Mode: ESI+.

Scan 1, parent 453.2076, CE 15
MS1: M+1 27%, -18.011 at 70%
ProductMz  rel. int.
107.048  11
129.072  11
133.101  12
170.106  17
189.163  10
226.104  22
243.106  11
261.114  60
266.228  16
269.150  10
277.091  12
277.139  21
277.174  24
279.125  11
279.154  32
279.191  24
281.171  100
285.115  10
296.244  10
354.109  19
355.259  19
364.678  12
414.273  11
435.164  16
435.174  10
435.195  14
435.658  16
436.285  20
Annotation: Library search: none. Tentative formulas, best first: C18H33N2O11+ (70% of fragment height). Mass differences fit C6H8O6 to 277.174. Elutes at 6.6 min.

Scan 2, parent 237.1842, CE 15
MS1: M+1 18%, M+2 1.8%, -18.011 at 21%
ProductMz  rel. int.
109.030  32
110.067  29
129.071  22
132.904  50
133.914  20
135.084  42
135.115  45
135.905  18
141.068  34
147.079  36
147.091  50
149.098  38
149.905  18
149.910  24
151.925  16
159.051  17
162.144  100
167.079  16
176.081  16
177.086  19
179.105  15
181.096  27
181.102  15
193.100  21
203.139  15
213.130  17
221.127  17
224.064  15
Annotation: Best ion formula, uncertain: C15H25O2+. Much of the strong signal is not assigned to this ion. Elutes at 6.6 min.

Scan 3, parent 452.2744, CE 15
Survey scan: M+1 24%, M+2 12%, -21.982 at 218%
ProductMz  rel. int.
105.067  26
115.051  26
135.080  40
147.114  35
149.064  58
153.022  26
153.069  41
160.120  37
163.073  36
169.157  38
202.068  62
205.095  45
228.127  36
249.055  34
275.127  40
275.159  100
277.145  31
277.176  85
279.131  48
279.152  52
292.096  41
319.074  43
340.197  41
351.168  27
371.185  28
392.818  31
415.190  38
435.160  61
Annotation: Best ion formula, uncertain: C26H39NNaO4+. Another ion of the same compound would help confirm this. Much of the strong signal is not assigned to this ion. Elutes at 6.7 min.

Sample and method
Instrument: Waters SYNAPT G2-S
